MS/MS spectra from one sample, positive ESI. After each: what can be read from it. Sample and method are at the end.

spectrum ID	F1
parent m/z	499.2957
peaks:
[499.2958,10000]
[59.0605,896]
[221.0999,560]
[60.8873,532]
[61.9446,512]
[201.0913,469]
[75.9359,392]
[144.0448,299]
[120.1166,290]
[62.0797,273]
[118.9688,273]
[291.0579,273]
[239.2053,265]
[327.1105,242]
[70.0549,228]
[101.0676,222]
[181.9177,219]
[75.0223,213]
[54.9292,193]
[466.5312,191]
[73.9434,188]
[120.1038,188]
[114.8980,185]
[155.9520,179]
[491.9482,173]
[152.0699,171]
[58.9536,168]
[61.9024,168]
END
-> Not annotated. Eluted at 430 s. Energy setting: 15.

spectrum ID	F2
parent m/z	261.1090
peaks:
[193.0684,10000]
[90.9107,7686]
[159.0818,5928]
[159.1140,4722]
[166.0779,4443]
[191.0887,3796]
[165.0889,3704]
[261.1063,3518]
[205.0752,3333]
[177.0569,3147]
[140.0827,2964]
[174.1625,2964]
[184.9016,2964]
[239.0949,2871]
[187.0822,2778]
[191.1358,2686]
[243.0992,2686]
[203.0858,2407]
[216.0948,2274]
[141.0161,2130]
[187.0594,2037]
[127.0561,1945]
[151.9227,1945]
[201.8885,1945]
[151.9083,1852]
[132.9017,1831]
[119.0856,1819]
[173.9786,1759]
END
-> Precursor loses H2O to 243.0992. Eluted at 434 s. Energy setting: 15.

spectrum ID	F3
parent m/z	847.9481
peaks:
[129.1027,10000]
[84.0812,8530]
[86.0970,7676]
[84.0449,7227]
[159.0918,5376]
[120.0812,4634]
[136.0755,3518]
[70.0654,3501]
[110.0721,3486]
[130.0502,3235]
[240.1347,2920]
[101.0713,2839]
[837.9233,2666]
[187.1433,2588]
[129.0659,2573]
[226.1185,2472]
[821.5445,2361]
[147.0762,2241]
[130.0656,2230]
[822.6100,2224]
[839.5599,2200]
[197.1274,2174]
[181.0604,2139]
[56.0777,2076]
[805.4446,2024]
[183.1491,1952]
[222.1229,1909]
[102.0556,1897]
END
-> Unknown. The spectrum may be mixed. Eluted at 400 s. Energy setting: 15.

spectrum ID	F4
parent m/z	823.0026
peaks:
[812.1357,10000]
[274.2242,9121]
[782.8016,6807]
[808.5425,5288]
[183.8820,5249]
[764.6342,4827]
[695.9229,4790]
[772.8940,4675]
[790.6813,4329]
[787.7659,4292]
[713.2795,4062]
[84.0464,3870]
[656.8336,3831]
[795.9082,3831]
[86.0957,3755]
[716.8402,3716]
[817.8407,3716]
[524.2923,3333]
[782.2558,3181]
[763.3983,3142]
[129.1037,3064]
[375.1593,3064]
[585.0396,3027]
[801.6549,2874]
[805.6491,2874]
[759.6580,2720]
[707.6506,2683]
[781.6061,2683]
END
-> Unassigned. The spectrum may be mixed. Eluted at 434 s. Energy setting: 15.

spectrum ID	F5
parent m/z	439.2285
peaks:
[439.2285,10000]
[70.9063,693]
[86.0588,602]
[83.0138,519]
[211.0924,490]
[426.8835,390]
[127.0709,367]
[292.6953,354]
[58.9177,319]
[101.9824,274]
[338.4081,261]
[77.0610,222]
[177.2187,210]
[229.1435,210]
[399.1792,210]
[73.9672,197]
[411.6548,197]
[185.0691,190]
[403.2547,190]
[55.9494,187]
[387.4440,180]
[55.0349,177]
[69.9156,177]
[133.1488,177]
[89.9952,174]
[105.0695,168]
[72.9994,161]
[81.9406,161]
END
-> Precursor loses HCl to 403.2547. Eluted at 466 s. Energy setting: 15.

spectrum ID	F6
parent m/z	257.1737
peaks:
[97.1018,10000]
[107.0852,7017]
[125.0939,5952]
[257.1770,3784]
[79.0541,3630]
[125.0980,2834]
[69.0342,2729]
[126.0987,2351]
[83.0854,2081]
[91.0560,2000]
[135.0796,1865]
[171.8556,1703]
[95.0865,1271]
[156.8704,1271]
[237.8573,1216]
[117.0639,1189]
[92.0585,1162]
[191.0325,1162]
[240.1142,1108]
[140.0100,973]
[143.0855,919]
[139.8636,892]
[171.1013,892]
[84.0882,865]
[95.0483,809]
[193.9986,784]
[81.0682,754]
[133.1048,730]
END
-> Ion formula probably C14H25O4+. Confidence 0.80. Eluted at 426 s. Energy setting: 15.
Peaks:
- 69.0342: C4H5O+ (C10H20O3 lost)
- 79.0541: C6H7+ (C8H18O4 lost)
- 83.0854: C6H11+ (C8H14O4 lost)
- 95.0483: C6H7O+ (C8H18O3 lost)
- 95.0865: C7H11+ (C7H14O4 lost)
- 97.1018: C7H13+ (C7H12O4 lost)
- 107.0852: C8H11+ (C6H14O4 lost)
- 135.0796: C9H11O+ (C5H14O3 lost)
- 143.0855: C11H11+ (C3H14O4 lost)
- 171.1013: C9H15O3+ (C5H10O lost)
- 257.1770: precursor

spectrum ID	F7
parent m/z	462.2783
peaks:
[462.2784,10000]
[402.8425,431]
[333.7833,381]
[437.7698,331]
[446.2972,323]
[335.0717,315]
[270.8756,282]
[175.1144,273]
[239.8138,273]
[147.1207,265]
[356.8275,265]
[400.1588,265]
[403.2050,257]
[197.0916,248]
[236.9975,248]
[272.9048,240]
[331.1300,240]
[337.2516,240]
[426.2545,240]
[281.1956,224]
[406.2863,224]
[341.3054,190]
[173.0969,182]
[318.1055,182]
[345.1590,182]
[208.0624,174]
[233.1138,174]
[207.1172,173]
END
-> Likely multiply charged ion. Another ion of the same compound would help confirm this. Confidence 0.90. Eluted at 443 s. Energy setting: 15.

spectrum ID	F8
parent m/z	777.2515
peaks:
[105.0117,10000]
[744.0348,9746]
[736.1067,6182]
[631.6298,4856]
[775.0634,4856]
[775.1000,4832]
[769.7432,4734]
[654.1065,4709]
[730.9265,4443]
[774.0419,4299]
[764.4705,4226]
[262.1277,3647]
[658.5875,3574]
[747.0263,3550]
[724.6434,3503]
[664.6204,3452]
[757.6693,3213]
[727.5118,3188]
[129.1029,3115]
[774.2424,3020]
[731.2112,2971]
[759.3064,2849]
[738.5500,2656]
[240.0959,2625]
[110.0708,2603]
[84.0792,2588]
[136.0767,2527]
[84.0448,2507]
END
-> Unassigned. The spectrum may be mixed. Eluted at 406 s. Energy setting: 15.

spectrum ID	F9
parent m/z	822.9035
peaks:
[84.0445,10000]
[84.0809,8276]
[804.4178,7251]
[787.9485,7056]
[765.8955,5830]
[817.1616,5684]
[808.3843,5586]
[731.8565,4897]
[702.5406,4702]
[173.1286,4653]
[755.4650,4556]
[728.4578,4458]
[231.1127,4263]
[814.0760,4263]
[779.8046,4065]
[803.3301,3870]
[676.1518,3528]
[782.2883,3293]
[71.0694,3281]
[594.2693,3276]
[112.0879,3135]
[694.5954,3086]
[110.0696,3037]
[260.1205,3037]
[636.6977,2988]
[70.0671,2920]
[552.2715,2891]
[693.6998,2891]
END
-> No annotation. The spectrum may be mixed. Eluted at 427 s. Energy setting: 15.

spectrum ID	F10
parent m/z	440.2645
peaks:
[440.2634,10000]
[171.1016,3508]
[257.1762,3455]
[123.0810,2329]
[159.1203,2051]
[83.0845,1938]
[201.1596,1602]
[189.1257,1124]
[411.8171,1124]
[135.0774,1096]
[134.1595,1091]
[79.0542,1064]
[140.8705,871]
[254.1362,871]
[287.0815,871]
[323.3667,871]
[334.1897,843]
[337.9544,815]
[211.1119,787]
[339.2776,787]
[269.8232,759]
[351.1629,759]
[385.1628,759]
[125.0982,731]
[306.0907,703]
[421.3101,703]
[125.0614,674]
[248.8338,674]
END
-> Likely multiply charged ion. Another ion of the same compound would help confirm this. Confidence 0.90. Eluted at 444 s. Energy setting: 15.

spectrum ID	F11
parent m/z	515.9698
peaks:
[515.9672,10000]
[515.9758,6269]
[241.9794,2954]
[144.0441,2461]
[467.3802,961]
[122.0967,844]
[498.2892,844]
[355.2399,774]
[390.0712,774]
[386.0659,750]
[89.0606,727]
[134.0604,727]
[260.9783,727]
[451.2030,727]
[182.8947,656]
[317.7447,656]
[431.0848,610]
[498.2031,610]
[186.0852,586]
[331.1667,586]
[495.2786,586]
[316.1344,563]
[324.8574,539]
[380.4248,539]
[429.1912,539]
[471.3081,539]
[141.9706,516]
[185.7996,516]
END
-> Unassigned. The spectrum may be mixed. Eluted at 456 s. Energy setting: 15.

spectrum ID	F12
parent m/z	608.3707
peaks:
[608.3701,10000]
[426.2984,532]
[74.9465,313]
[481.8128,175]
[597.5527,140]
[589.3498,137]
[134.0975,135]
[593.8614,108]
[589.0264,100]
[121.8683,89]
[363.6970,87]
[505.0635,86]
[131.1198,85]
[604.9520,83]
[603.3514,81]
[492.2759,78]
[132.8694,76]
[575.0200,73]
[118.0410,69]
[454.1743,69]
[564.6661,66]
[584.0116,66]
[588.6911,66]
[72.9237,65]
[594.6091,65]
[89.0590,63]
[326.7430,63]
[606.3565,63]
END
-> No annotation. The spectrum may be mixed. Eluted at 475 s. Energy setting: 15.

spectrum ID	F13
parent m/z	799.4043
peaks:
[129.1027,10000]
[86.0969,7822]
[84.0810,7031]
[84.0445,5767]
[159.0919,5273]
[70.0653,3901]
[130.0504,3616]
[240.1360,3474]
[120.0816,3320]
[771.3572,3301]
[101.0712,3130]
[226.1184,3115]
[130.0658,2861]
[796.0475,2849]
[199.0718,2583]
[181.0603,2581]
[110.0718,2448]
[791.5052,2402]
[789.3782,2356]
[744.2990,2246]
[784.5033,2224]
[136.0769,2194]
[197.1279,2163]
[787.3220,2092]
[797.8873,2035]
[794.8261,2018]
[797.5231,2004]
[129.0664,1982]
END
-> No confident match or formula. The spectrum may be mixed. Eluted at 401 s. Energy setting: 15.

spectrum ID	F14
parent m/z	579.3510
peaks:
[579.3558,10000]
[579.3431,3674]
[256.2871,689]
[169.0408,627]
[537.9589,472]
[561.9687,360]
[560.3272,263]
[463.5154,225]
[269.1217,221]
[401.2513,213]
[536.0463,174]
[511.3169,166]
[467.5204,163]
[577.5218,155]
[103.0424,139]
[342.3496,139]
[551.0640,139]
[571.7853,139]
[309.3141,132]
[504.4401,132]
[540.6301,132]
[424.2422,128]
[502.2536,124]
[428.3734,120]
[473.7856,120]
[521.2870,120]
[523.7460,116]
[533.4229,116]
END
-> Likely multiply charged ion. Another ion of the same compound would help confirm this. Confidence 0.90. Eluted at 453 s. Energy setting: 15.

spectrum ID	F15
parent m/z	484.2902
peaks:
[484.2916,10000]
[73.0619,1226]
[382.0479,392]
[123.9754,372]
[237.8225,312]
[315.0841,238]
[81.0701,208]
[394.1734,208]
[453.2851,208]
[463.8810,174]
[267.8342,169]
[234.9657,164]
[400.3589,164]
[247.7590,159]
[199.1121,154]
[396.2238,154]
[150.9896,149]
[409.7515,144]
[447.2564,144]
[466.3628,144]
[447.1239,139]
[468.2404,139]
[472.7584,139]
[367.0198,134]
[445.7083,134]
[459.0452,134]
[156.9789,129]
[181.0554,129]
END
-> Likely multiply charged ion. Another ion of the same compound would help confirm this. Confidence 0.90. Eluted at 442 s. Energy setting: 15.

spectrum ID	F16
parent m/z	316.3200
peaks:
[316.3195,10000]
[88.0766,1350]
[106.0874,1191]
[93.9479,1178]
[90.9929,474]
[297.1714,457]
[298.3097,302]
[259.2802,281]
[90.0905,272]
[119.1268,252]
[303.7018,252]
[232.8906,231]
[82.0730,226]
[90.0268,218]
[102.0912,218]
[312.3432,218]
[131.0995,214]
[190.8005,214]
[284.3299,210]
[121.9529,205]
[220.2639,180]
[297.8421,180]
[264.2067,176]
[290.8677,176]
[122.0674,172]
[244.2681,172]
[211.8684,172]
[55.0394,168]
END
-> Ion formula probably C19H42NO2+. Eluted at 471 s. Energy setting: 15.

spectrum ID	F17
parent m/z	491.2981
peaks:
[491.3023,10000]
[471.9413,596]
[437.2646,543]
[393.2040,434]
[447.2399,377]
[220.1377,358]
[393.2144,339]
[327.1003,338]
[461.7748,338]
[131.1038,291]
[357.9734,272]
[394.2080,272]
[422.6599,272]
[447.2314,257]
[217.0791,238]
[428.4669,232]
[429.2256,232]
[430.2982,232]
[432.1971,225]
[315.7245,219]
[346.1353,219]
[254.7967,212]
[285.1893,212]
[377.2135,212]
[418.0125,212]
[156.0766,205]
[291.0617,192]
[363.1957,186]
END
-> Not annotated. The spectrum may be mixed. Eluted at 455 s. Energy setting: 15.

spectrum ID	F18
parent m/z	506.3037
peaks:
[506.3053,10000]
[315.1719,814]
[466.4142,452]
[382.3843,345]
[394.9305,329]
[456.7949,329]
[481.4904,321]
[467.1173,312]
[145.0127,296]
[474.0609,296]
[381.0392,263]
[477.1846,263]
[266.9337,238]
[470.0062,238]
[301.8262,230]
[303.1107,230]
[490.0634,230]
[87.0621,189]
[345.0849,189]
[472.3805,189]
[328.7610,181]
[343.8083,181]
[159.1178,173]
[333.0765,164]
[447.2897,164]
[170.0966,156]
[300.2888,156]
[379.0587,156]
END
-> Unknown. Eluted at 443 s. Energy setting: 15.

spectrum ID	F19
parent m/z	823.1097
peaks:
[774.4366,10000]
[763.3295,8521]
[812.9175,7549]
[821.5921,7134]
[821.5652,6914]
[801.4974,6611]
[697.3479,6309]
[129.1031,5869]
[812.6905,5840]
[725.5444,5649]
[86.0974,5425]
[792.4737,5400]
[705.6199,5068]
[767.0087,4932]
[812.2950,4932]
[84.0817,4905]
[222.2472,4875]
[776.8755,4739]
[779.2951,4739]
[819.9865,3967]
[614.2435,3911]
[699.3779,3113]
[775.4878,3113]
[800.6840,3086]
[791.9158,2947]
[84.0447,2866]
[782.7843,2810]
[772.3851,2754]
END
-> Unknown. The spectrum may be mixed. Eluted at 417 s. Energy setting: 15.

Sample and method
Acquired on: Waters SYNAPT G2-S
